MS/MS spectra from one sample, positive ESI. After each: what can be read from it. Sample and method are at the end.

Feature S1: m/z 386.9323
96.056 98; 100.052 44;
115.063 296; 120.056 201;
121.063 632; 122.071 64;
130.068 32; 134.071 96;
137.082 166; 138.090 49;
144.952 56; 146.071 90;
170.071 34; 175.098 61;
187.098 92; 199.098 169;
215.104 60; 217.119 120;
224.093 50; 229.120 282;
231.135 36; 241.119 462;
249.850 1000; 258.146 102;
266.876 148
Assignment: Fragments with one fitting formula: 146.071 C8H8N3+, 137.082 C6H9N4+, 134.071 C7H8N3+, 122.071 C6H8N3+, 120.056 C6H6N3+, 96.056 C4H6N3+. Observed at 3.9 min.

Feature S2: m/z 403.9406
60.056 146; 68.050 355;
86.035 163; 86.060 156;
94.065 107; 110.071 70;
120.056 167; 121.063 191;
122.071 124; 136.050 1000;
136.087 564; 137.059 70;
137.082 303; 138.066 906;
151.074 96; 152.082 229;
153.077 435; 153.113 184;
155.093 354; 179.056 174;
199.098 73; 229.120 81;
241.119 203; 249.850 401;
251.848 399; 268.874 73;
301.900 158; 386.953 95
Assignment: Fragments with one fitting formula: 155.093 C6H11N4O+, 153.113 C7H13N4+, 153.077 C6H9N4O+, 152.082 C7H10N3O+, 138.066 C6H8N3O+, 137.082 C6H9N4+, 136.087 C7H10N3+, 122.071 C6H8N3+, 120.056 C6H6N3+, 110.071 C5H8N3+, 94.065 C6H8N+, 86.060 C4H8NO+, 68.050 C4H6N+. Observed at 3.9 min.

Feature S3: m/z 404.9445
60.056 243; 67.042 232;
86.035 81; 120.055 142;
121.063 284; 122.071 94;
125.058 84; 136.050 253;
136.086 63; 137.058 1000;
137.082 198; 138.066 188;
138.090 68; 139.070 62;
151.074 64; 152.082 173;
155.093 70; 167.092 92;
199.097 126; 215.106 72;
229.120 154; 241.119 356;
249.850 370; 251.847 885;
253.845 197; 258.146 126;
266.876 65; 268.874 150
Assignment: Fragments with one fitting formula: 167.092 C7H11N4O+, 155.093 C6H11N4O+, 152.082 C7H10N3O+, 138.066 C6H8N3O+, 137.082 C6H9N4+, 136.086 C7H10N3+, 122.071 C6H8N3+, 120.055 C6H6N3+. Observed at 3.9 min.

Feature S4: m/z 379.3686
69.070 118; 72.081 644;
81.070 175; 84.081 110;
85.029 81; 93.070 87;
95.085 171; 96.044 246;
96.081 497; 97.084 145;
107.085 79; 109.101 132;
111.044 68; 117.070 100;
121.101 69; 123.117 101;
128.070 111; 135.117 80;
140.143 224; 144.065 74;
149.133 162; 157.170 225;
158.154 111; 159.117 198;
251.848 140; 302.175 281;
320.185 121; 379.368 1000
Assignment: Fragments with one fitting formula: 159.117 C12H15+, 158.154 C9H20NO+, 157.170 C9H21N2+, 149.133 C11H17+, 144.065 C6H10NO3+, 140.143 C9H18N+, 135.117 C10H15+, 128.070 C6H10NO2+, 123.117 C9H15+, 121.101 C9H13+, 117.070 C9H9+, 111.044 C6H7O2+, 109.101 C8H13+, 107.085 C8H11+, 96.081 C6H10N+, 96.044 C5H6NO+, 95.085 C7H11+, 93.070 C7H9+, 85.029 C4H5O2+, 84.081 C5H10N+, 81.070 C6H9+, 72.081 C4H10N+, 69.070 C5H9+. Often a marker: 84.081 (lysine or pipecolate immonium); isomers are possible. Observed at 4.0 min.

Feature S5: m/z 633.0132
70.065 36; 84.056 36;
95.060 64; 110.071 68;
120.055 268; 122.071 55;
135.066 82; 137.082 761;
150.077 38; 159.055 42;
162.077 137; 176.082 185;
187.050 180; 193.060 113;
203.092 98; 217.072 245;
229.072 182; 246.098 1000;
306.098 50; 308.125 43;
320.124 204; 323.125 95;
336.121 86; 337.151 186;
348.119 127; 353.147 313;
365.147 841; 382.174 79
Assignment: Fragments with one fitting formula: 162.077 C7H8N5+, 137.082 C6H9N4+, 135.066 C6H7N4+, 122.071 C6H8N3+, 120.055 C6H6N3+, 110.071 C5H8N3+, 95.060 C5H7N2+. Observed at 4.0 min.

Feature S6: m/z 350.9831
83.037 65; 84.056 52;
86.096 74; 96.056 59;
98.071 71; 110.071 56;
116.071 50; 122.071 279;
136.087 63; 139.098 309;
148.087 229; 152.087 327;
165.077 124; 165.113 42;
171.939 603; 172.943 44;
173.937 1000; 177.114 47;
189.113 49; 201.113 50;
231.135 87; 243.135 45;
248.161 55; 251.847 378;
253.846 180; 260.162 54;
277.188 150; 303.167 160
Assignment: Fragments with one fitting formula: 148.087 C8H10N3+, 139.098 C6H11N4+, 136.087 C7H10N3+, 122.071 C6H8N3+, 110.071 C5H8N3+, 98.071 C4H8N3+, 96.056 C4H6N3+, 86.096 C5H12N+, 84.056 C3H6N3+. Observed at 4.0 min.

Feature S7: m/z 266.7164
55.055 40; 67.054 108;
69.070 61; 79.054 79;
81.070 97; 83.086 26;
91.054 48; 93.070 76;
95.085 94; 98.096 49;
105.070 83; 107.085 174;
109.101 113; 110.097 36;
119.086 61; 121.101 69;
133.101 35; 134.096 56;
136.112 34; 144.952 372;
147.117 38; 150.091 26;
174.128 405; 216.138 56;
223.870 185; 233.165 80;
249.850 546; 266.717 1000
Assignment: Not annotated. Observed at 4.0 min.

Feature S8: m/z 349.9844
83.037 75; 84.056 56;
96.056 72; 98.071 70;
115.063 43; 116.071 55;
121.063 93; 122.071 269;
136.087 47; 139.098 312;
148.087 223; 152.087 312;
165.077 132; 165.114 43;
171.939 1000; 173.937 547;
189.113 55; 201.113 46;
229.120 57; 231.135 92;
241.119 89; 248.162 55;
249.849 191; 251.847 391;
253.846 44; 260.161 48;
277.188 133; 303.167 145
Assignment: Fragments with one fitting formula: 148.087 C8H10N3+, 139.098 C6H11N4+, 122.071 C6H8N3+, 98.071 C4H8N3+, 96.056 C4H6N3+, 84.056 C3H6N3+. Observed at 4.0 min.

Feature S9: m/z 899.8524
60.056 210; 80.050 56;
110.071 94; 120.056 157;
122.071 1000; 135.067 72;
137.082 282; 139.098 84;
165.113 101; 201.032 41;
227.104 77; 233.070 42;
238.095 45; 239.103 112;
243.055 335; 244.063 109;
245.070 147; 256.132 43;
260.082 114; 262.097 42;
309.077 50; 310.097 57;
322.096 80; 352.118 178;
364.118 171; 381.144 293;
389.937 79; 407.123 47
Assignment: Fragments with one fitting formula: 165.113 C8H13N4+, 139.098 C6H11N4+, 137.082 C6H9N4+, 135.067 C6H7N4+, 122.071 C6H8N3+, 120.056 C6H6N3+, 110.071 C5H8N3+, 80.050 C5H6N+. Observed at 4.0 min.

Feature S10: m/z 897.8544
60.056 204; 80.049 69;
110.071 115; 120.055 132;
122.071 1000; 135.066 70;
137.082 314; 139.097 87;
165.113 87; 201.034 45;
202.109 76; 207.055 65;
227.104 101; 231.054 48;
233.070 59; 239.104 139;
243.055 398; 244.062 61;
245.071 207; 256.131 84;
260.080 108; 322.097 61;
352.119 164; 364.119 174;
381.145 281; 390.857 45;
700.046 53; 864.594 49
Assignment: Fragments with one fitting formula: 165.113 C8H13N4+, 137.082 C6H9N4+, 135.066 C6H7N4+, 122.071 C6H8N3+, 120.055 C6H6N3+, 110.071 C5H8N3+, 80.049 C5H6N+. Observed at 4.1 min.

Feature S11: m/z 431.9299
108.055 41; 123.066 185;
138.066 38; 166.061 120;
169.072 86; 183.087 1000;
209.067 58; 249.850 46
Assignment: Fragments with one fitting formula: 169.072 C6H9N4O2+, 123.066 C5H7N4+. Observed at 4.1 min.

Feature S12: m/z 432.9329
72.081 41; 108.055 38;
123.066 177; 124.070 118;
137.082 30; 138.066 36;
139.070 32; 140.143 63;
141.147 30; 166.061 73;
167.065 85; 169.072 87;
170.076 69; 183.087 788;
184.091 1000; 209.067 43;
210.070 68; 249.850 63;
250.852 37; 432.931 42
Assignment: Best ion formula, uncertain: C13H15Br2N4OS+. Observed at 4.1 min.

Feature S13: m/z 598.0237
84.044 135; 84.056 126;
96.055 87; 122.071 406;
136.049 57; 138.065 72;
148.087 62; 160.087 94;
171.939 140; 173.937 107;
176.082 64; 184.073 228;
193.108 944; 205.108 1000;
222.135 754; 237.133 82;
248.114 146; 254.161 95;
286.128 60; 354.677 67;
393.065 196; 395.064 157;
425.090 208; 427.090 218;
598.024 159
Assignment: Fragments with one fitting formula: 160.087 C9H10N3+, 148.087 C8H10N3+, 122.071 C6H8N3+, 84.056 C3H6N3+, 84.044 C4H6NO+. Observed at 4.1 min.

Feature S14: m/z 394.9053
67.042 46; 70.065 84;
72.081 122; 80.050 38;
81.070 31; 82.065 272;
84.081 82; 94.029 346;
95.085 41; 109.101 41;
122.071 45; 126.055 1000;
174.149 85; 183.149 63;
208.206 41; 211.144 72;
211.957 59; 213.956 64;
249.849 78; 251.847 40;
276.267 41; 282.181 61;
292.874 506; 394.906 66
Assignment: Fragments with one fitting formula: 174.149 C9H20NO2+, 126.055 C6H8NO2+, 94.029 C5H4NO+, 84.081 C5H10N+, 82.065 C5H8N+, 72.081 C4H10N+, 70.065 C4H8N+. Observed at 4.1 min.

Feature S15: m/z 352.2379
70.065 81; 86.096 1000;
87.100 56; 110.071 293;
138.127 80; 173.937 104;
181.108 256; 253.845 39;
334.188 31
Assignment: Best ion formula, uncertain: C22H30N3O+. Estimated probability 0.56. Observed at 4.1 min.
Peaks:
  m/z 70.065 C4H8N+
  m/z 86.096 C5H12N+
  m/z 110.071 C5H8N3+
  m/z 138.127 C9H16N+

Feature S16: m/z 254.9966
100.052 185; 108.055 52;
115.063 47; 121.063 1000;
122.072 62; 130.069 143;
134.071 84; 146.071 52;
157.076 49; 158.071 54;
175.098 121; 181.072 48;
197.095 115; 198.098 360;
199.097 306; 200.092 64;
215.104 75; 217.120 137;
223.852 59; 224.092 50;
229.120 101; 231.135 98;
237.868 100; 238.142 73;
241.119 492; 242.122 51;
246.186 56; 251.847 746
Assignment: No confident match or formula. Observed at 4.1 min.

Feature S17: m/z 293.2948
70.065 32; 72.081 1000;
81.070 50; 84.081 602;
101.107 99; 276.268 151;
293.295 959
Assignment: [M+H]+ of C19H36N2; best candidate, uncertain: CC(C)=CCCC(C)=CCCC(C)=CCNCCCCN. Estimated probability 0.65. Observed at 4.2 min.
Peaks:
  m/z 72.081 C4H10N+
  m/z 81.070 C6H9+
  m/z 84.081 C5H10N+
  m/z 101.107 C5H13N2+
  m/z 276.268 C19H34N+ (loss of NH3)
  m/z 293.295 precursor
Structure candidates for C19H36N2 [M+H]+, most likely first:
  CC(C)=CCCC(C)=CCCC(C)=CCNCCCCN, p=65%
  not listed, p=35%

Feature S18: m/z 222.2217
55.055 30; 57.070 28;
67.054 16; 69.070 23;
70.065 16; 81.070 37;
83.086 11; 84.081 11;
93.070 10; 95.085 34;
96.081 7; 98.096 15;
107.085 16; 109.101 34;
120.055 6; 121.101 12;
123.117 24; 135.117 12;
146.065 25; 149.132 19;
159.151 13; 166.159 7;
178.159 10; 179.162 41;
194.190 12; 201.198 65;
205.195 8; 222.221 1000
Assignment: Ion C15H28N+, likely [M+H]+ of C15H27N; structure open. Estimated probability 0.85. Observed at 4.2 min.
Peaks:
  m/z 55.055 C4H7+
  m/z 57.070 C4H9+
  m/z 67.054 C5H7+
  m/z 69.070 C5H9+
  m/z 70.065 C4H8N+
  m/z 81.070 C6H9+
  m/z 83.086 C6H11+
  m/z 84.081 C5H10N+
  m/z 93.070 C7H9+
  m/z 95.085 C7H11+
  m/z 96.081 C6H10N+
  m/z 98.096 C6H12N+
  m/z 107.085 C8H11+
  m/z 109.101 C8H13+
  m/z 121.101 C9H13+
  m/z 123.117 C9H15+ (loss of C6H13N)
  m/z 135.117 C10H15+ (loss of C5H13N)
  m/z 149.132 C11H17+ (loss of C4H11N)
  m/z 166.159 C11H20N+ (loss of C4H8)
  m/z 178.159 C12H20N+ (loss of C3H8)
  m/z 194.190 C13H24N+ (loss of C2H4)
  m/z 205.195 C15H25+ (loss of NH3)
  m/z 222.221 precursor

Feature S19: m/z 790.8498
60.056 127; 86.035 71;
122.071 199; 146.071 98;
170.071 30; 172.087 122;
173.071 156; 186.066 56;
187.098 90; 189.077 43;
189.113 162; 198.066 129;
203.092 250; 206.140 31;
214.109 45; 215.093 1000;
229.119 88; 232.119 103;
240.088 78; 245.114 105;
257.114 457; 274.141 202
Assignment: Fragments with one fitting formula: 172.087 C10H10N3+, 146.071 C8H8N3+, 122.071 C6H8N3+. Observed at 4.2 min.

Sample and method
Source given for the study: environmental samples
Instrument: Q Exactive
Method: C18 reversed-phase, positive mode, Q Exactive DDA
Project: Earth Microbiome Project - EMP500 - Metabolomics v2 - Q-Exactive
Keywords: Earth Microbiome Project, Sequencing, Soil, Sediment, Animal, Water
